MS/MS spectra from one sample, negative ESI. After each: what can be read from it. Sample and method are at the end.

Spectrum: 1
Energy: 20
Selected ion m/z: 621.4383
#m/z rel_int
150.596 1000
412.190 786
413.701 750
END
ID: Ion formula probably C36H61O8-. This scan alone may not settle the call. Much of the strong signal is not assigned to this ion. Eluted at 3.4 min.

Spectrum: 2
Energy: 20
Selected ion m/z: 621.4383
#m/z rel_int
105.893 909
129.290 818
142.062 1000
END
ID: Ion formula probably C36H61O8-. This scan alone may not settle the call. Eluted at 3.4 min.

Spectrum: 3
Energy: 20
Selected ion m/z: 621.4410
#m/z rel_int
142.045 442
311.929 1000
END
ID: Ion formula probably C36H61O8-. This scan alone may not settle the call. Much of the strong signal is not assigned to this ion. Eluted at 3.3 min.

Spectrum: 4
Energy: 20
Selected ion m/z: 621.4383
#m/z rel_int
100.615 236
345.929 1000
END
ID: Ion formula probably C36H61O8-. This scan alone may not settle the call. Much of the strong signal is not assigned to this ion. Eluted at 3.4 min.

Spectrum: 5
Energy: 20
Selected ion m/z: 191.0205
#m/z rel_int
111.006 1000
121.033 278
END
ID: Ion formula probably C6H7O7-. This scan alone may not settle the call. Much of the strong signal is not assigned to this ion. Eluted at 2.2 min.

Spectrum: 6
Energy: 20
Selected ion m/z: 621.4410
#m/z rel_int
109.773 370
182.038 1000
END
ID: Ion formula probably C36H61O8-. This scan alone may not settle the call. (p = 0.82). Eluted at 3.4 min.
Ranked candidates for C35H60O6 [M+HCOO]-: Schottenol glucoside, CCC(CCC(C)C1CCC2C3=CCC4CC(OC5OC(CO)C(O)C(O)C5O)CCC4(C)C3CCC21C)C(C)C 17% | CCC(CCC(C)C1CCC2C3C=CC4CC(OC5OC(CO)C(O)C(O)C5O)CCC4(C)C3CCC12C)C(C)C 3% | something else 80%

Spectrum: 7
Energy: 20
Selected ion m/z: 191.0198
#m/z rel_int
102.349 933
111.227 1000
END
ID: Ion formula probably C6H7O7-. This scan alone may not settle the call. Much of the strong signal is not assigned to this ion. Eluted at 2.2 min.

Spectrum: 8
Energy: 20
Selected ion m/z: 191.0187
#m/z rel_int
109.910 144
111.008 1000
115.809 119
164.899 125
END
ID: C6H7O7-; most likely C6H8O7 as [M-H]-. No structure assigned. (p = 0.77). Eluted at 2.2 min.
Ranked candidates for C6H8O7 [M-H]-: Citric acid, O=C(O)CC(O)(CC(=O)O)C(=O)O 44% | Glucaro-1,4-lactone, O=C1OC(C(O)C(=O)O)C(O)C1O 8% | something else 48%
Peak formulas, by exact mass: 111.008: C5H3O3- (CH4O4 lost)

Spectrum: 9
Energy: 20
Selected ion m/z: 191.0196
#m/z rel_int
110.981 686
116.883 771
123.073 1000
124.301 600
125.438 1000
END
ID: Ion formula probably C6H7O7-. Much of the strong signal is not assigned to this ion. Eluted at 2.2 min.

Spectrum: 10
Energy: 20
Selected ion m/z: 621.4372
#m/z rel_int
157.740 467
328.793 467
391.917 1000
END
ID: Ion formula probably C36H61O8-. This scan alone may not settle the call. Much of the strong signal is not assigned to this ion. Eluted at 3.4 min.

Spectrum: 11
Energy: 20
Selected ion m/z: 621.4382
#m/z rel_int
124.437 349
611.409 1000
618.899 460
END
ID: Ion formula probably C36H61O8-. This scan alone may not settle the call. Much of the strong signal is not assigned to this ion. Eluted at 3.4 min.

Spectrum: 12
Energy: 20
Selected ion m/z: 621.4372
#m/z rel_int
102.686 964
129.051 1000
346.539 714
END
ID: Ion formula probably C36H61O8-. This scan alone may not settle the call. Much of the strong signal is not assigned to this ion. Eluted at 3.4 min.

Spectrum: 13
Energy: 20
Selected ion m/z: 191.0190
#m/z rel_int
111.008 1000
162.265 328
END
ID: C6H7O7-; most likely C6H8O7 as [M-H]-. No structure assigned. This scan alone may not settle the call. (p = 0.72). Eluted at 2.3 min.
Ranked candidates for C6H8O7 [M-H]-: Citric acid, O=C(O)CC(O)(CC(=O)O)C(=O)O 36% | Glucaro-1,4-lactone, O=C1OC(C(O)C(=O)O)C(O)C1O 6% | something else 58%
Peak formulas, by exact mass: 111.008: C5H3O3- (CH4O4 lost)

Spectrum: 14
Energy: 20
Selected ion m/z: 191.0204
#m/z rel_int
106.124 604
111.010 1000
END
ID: C6H7O7-; most likely C6H8O7 as [M-H]-. No structure assigned. This scan alone may not settle the call. (p = 0.72). Eluted at 2.3 min.
Ranked candidates for C6H8O7 [M-H]-: Citric acid, O=C(O)CC(O)(CC(=O)O)C(=O)O 36% | Glucaro-1,4-lactone, O=C1OC(C(O)C(=O)O)C(O)C1O 6% | something else 58%
Peak formulas, by exact mass: 111.010: C5H3O3- (CH4O4 lost)

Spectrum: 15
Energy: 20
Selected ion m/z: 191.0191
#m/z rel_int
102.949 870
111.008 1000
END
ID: C6H7O7-; most likely C6H8O7 as [M-H]-. No structure assigned. This scan alone may not settle the call. (p = 0.72). Eluted at 2.2 min.
Ranked candidates for C6H8O7 [M-H]-: Citric acid, O=C(O)CC(O)(CC(=O)O)C(=O)O 36% | Glucaro-1,4-lactone, O=C1OC(C(O)C(=O)O)C(O)C1O 6% | something else 58%
Peak formulas, by exact mass: 111.008: C5H3O3- (CH4O4 lost)

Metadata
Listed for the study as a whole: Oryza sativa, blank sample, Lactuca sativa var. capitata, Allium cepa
Instrument: Waters Xevo G2 Q-Tof
This injection: organism: Actinidia deliciosa; tissue: fruit storage parenchyma(fruit flesh)
Title: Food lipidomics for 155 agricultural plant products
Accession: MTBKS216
